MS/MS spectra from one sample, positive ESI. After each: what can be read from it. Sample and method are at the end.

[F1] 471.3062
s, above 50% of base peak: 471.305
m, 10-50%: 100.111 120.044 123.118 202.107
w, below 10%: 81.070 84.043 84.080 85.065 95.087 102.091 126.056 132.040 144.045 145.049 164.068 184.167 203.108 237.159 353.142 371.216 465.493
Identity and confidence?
Fragments with one fitting formula: 102.091 C5H12NO+, 100.111 C6H14N+, 84.080 C5H10N+, 81.070 C6H9+. No confident formula. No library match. RT = 7.5 min

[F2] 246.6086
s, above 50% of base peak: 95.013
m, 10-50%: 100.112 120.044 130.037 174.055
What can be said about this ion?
No confident formula. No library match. RT = 7.4 min

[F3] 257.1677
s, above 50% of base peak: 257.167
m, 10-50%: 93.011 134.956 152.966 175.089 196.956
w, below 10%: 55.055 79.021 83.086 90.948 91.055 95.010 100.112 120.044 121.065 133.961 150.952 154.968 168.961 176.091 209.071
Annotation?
Fragments with one fitting formula: 100.112 C6H14N+. No confident formula. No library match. RT = 7.0 min

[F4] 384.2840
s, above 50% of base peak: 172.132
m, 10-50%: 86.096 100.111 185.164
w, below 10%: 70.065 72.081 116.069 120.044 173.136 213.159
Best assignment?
C20H38N3O4+; most likely C20H37N3O4 as [M+H]+. No structure assigned. Likely class: Carboxylic acids and derivatives. RT = 7.1 min.
Peak assignments: 213.159 = C11H21N2O2+; 185.164 = C10H21N2O+; 172.132 = C9H18NO2+; 116.069 = C5H10NO2+; 100.111 = C6H14N+; 86.096 = C5H12N+; 72.081 = C4H10N+; 70.065 = C4H8N+

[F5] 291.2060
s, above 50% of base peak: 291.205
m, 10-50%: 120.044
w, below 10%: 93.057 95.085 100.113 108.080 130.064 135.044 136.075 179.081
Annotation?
Fragments with one fitting formula: 130.064 C9H8N+, 108.080 C7H10N+, 95.085 C7H11+. Commonly read as 130.064 (indole methylene), though other structures fit. No confident formula. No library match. RT = 7.3 min

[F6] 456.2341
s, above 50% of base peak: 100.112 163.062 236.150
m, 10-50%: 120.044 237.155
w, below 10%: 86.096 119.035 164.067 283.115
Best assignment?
Fragments with one fitting formula: 100.112 C6H14N+. Tentative formulas, best first: C19H39NO9P+, score 0.28. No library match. RT = 7.4 min

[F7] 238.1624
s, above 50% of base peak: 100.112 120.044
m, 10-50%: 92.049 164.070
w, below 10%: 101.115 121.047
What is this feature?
[M+H]+ of C13H20N2O2, probably Procaine, CCN(CC)CCOC(=O)c1ccc(N)cc1. Likely class: Benzene and substituted derivatives. The selected precursor is its M+1 isotope peak. RT = 7.1 min

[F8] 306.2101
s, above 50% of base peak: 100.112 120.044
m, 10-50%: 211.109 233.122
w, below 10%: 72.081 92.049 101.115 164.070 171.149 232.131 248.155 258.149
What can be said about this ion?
Fragments with one fitting formula: 100.112 C6H14N+, 92.049 C6H6N+. No confident formula. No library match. RT = 7.2 min

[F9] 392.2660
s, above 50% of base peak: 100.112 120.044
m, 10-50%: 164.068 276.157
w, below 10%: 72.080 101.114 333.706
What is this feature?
Fragments with one fitting formula: 100.112 C6H14N+, 72.080 C4H10N+. No confident formula. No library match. RT = 7.4 min

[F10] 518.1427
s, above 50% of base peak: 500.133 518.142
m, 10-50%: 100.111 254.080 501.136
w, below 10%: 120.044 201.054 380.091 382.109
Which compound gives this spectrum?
Neutral losses: H2O to 500.133. Tentative formulas, best first: C28H24NO9+, score 0.73. If right, neutral C28H23NO9, [M+H]+. If C28H24NO9+: main product ions: 500.133 C28H22NO8+, 380.091 C24H14NO4+, 254.080 C15H12NO3+, 201.054 C12H9O3+. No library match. RT = 7.4 min

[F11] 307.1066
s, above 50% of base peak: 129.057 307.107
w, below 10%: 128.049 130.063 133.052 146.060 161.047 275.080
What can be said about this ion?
[M+H]+ of C18H14N2O3; best candidate, uncertain: methyl 4-(quinoline-4-carbonylamino)benzoate, COC(=O)c1ccc(NC(=O)c2ccnc3ccccc23)cc1. RT = 7.5 min.
Peak assignments: 307.107 = C18H15N2O3+ precursor; 275.080 = C17H11N2O2+ loss of CH4O; 146.060 = C9H8NO+; 128.049 = C9H6N+
Chance of each structure for C18H14N2O3 [M+H]+: methyl 4-(quinoline-4-carbonylamino)benzoate, COC(=O)c1ccc(NC(=O)c2ccnc3ccccc23)cc1, p=0.67; not listed, p=0.33

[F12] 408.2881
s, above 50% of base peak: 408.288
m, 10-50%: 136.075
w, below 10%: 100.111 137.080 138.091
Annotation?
Tentative formulas, best first: C27H38NO2+, score 0.84. If right, neutral C27H37NO2, [M+H]+. If C27H38NO2+: main product ions: 138.091 C8H12NO+, 136.075 C8H10NO+, 100.111 C6H14N+. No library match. RT = 7.2 min

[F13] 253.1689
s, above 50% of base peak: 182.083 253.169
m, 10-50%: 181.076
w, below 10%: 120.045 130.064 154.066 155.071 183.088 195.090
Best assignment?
[M+H]+ of C17H20N2; best candidate, uncertain: 1-hexyl-9H-pyrido[3,4-b]indole, CCCCCCc1nccc2c1[nH]c1ccccc12. Likely class: Harmala alkaloids. RT = 7.4 min.
Peak assignments: 253.169 = C17H21N2+ precursor; 195.090 = C13H11N2+ loss of C4H10; 181.076 = C12H9N2+ loss of C5H12; 130.064 = C9H8N+
Chance of each structure for C17H20N2 [M+H]+: 1-hexyl-9H-pyrido[3,4-b]indole, CCCCCCc1nccc2c1[nH]c1ccccc12, p=0.64; not listed, p=0.36

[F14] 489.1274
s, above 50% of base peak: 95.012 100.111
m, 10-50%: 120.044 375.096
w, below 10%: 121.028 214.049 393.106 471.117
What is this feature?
Fragments with one fitting formula: 100.111 C6H14N+, 95.012 C5H3O2+. No confident formula. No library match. RT = 7.4 min

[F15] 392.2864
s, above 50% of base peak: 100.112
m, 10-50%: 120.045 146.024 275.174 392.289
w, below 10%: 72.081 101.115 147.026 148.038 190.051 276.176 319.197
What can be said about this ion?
Fragments with one fitting formula: 100.112 C6H14N+, 72.081 C4H10N+. No confident formula. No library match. RT = 7.3 min

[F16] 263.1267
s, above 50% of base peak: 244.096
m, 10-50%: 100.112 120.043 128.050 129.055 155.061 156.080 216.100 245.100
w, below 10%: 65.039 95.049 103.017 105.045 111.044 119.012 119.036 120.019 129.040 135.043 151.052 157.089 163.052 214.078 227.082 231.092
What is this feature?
Fragments with one fitting formula: 156.080 C11H10N+, 128.050 C9H6N+, 111.044 C6H7O2+, 100.112 C6H14N+. No confident formula. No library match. RT = 7.4 min

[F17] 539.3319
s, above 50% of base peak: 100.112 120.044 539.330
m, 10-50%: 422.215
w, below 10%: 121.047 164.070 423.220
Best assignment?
Fragments with one fitting formula: 100.112 C6H14N+. Tentative formulas, best first: C28H47N2O8+, score 0.09. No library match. RT = 7.3 min

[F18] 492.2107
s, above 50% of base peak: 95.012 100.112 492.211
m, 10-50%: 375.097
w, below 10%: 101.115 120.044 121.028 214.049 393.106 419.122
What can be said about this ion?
Fragments with one fitting formula: 100.112 C6H14N+, 95.012 C5H3O2+. Tentative formulas, best first: C25H35NO7P+, score 0.45. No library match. RT = 7.4 min

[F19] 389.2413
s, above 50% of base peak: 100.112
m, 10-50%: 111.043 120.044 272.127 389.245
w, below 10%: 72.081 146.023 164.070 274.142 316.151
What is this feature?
Tentative formulas, best first: C22H33N2O4+, score 0.56. If right, neutral C22H32N2O4, [M+H]+. If C22H33N2O4+: main product ions: 316.151 C18H22NO4+, 274.142 C16H20NO3+, 272.127 C16H18NO3+, 164.070 C9H10NO2+, 111.043 C6H7O2+, 100.112 C6H14N+, 72.081 C4H10N+. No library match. RT = 7.4 min

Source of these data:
MS platform: ESI-qQTOF Impact II
This injection: medium: A1 medium; run type: medium control
Dataset: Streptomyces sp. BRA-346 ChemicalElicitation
